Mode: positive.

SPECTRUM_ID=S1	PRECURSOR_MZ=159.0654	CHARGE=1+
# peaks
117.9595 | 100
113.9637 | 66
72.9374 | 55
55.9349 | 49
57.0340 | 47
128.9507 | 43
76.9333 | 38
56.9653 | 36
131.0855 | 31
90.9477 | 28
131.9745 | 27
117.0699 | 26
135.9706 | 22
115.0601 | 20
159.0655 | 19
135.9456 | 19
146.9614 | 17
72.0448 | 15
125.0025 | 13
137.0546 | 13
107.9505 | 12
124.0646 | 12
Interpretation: By mass alone: 57.0340 C3H5O+. Observed at 3.1 min.

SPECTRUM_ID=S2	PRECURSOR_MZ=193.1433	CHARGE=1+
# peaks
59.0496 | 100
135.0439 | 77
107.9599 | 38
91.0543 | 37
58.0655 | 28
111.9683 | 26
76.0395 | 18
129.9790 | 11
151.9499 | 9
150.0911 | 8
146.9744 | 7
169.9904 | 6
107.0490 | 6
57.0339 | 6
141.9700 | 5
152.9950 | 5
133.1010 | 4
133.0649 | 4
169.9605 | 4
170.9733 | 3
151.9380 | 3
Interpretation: C9H21O4+; most likely C9H20O4 as [M+H]+. No structure assigned. Observed at 2.2 min.

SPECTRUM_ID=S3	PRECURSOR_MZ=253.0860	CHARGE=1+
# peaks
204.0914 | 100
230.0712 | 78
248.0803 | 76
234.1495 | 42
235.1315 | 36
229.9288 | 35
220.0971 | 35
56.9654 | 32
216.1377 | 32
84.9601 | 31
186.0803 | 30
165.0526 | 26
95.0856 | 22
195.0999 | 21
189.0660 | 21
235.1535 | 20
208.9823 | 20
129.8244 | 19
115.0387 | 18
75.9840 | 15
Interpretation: By mass alone: 115.0387 C5H7O3+, 95.0856 C7H11+. Observed at 2.6 min.

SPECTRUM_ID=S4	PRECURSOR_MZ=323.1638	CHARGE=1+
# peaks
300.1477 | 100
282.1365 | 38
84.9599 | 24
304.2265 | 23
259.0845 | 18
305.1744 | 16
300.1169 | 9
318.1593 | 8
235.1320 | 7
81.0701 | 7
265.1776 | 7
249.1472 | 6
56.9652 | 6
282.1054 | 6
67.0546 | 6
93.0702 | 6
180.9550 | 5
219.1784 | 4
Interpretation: By mass alone: 93.0702 C7H9+, 81.0701 C6H9+, 67.0546 C5H7+. Observed at 4.3 min.

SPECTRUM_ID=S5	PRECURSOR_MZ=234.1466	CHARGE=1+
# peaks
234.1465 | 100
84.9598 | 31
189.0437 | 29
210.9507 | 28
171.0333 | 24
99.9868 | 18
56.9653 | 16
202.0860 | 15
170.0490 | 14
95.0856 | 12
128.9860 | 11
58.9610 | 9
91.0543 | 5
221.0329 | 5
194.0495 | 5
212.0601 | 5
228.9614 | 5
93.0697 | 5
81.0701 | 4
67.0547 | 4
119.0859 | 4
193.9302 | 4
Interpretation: Composition C12H21NNaO2+; not identified further. This ion alone may not settle the call. Much of the strong signal is not assigned to this ion. Observed at 4.0 min.

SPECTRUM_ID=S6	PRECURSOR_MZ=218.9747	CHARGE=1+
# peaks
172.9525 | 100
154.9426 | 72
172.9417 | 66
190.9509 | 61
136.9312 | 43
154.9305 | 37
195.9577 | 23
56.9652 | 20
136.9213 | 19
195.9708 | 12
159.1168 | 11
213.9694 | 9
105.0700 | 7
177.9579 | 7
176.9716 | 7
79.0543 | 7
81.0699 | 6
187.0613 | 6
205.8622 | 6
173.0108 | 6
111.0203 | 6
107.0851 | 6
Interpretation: Reads as inorganic or metal-containing ion. (p = 0.80). Observed at 3.1 min.

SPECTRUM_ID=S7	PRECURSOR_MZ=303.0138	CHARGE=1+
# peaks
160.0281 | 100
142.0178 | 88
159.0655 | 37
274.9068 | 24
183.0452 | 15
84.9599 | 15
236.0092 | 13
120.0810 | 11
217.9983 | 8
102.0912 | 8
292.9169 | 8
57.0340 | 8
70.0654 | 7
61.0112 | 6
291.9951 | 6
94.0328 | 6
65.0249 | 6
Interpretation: By mass alone: 102.0912 C5H12NO+, 70.0654 C4H8N+, 57.0340 C3H5O+. Observed at 2.0 min.

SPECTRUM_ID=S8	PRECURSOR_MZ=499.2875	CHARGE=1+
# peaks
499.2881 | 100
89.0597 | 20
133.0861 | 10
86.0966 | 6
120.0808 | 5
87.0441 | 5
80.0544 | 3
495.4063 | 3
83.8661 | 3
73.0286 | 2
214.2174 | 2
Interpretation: By mass alone: 133.0861 C6H13O3+, 120.0808 C8H10N+, 89.0597 C4H9O2+, 87.0441 C4H7O2+, 86.0966 C5H12N+, 73.0286 C3H5O2+. Possible markers: 133.0861 (polyethylene glycol unit), 120.0808 (phenylalanine immonium), 89.0597 (polyethylene glycol unit). Observed at 4.3 min.

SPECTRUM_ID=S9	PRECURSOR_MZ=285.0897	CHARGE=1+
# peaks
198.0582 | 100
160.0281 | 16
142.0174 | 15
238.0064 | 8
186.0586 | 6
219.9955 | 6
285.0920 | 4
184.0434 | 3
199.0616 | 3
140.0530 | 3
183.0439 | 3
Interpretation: Formula candidates: C12H17N2O4S+ (55% of fragment height). Observed at 2.0 min.

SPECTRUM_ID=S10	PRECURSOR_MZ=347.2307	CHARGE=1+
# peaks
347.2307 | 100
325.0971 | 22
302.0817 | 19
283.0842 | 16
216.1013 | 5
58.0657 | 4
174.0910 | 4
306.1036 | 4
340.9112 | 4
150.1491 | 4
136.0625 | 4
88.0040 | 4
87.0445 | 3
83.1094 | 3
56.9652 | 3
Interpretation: By mass alone: 87.0445 C4H7O2+, 58.0657 C3H8N+. Observed at 4.1 min.

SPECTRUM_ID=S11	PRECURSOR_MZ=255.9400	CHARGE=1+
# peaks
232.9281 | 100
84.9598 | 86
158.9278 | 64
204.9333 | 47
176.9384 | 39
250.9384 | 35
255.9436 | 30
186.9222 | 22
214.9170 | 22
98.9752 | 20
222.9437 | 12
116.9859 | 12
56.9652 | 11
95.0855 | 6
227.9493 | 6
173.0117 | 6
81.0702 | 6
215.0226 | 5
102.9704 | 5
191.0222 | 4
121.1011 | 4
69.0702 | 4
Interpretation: Reads as inorganic or metal-containing ion. (p = 0.80). Observed at 3.8 min.

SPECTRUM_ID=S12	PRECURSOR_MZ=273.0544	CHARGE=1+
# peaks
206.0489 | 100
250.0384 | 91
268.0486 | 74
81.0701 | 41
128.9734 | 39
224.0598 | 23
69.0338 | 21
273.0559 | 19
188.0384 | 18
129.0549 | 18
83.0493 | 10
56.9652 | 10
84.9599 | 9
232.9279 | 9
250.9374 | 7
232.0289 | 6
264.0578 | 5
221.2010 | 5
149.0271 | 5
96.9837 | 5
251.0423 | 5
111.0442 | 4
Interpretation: Reads as calcium adduct ion (CaC12H13N2O3+). (p = 0.56). Observed at 2.1 min.

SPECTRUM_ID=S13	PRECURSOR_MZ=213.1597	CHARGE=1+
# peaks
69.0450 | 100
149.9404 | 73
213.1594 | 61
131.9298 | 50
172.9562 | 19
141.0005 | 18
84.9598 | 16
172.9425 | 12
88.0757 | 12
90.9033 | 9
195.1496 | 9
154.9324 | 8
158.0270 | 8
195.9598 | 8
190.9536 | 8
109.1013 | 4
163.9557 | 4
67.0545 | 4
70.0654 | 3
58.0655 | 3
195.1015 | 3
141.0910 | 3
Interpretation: Tentative composition C11H21N2O2+. The call may need more than this one scan. Observed at 2.3 min.

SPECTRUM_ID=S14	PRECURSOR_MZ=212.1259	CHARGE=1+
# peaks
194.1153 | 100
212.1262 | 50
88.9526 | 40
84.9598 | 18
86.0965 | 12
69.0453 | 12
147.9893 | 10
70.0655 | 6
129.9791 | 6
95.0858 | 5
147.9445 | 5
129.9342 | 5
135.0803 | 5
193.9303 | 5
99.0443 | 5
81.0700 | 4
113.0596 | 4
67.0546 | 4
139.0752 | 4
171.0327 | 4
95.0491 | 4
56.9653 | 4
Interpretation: Precursor loses H2O to 194.1153. By mass alone: 86.0965 C5H12N+, 70.0655 C4H8N+. Observed at 2.6 min.

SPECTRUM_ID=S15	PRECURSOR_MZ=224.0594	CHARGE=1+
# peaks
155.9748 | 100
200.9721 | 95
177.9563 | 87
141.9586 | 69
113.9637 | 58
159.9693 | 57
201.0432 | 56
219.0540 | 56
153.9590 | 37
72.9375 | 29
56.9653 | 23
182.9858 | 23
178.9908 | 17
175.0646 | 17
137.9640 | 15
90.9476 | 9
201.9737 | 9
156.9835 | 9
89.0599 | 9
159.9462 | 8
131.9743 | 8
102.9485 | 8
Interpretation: By mass alone: 89.0599 C4H9O2+. Observed at 2.3 min.

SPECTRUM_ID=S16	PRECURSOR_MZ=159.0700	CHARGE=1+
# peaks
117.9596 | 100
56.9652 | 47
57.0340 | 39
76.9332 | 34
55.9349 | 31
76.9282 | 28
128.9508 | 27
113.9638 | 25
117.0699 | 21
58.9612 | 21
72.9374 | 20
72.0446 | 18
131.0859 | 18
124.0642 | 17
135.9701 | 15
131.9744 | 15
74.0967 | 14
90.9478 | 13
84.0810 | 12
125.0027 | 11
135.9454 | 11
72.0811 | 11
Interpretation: By mass alone: 84.0810 C5H10N+, 72.0811 C4H10N+. Observed at 4.1 min.

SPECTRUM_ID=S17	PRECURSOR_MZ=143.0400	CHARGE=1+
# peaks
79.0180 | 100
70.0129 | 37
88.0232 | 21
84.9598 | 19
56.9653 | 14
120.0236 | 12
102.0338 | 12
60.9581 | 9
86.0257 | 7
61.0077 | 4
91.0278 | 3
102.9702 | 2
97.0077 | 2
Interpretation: No confident match or formula. Observed at 3.8 min.

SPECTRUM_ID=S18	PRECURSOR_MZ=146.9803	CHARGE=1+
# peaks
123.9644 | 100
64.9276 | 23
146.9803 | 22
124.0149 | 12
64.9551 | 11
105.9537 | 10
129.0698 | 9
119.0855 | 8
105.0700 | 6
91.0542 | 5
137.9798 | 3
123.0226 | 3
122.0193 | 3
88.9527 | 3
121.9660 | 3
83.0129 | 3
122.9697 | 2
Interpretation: Not annotated. Observed at 4.0 min.

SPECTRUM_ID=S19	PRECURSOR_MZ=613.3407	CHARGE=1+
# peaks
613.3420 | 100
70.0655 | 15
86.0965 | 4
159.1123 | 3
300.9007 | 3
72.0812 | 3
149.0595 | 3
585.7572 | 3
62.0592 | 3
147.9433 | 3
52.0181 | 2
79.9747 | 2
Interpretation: By mass alone: 86.0965 C5H12N+, 72.0812 C4H10N+, 70.0655 C4H8N+, 52.0181 C3H2N+. Possible markers: 86.0965 (leucine or isoleucine immonium), 70.0655 (proline immonium). Observed at 3.0 min.

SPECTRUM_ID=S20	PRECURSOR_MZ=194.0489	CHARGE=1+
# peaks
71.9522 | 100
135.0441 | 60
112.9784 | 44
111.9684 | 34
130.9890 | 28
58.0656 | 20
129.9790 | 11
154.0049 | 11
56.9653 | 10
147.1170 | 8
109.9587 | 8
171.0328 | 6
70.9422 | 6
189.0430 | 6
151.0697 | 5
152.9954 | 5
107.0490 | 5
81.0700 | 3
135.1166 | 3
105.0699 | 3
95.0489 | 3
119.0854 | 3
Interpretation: By mass alone: 58.0656 C3H8N+. Observed at 4.2 min.

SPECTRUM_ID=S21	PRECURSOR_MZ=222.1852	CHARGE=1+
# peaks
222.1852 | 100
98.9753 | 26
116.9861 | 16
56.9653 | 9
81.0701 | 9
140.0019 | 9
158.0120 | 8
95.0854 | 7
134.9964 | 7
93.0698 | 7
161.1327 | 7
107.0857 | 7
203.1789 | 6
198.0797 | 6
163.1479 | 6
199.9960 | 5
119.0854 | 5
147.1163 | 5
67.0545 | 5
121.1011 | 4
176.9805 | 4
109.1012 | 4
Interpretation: Tentative composition C14H24NO+. Observed at 4.3 min.

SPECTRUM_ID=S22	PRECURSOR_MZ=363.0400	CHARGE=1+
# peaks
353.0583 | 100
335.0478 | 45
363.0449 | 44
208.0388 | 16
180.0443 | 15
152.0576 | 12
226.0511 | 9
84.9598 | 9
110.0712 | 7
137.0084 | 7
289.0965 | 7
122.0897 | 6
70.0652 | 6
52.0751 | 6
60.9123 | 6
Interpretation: By mass alone: 110.0712 C5H8N3+, 70.0652 C4H8N+. Observed at 2.4 min.

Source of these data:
Source: Mus musculus
Acquired on: Q Exactive
Material: serum
Treatment: control (no sleep deprivation)
Method: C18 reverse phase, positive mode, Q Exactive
Extract: methanol-water (4:1)
Strain: C57BL/6N
Health: healthy
Study: ONR Primary - plasma
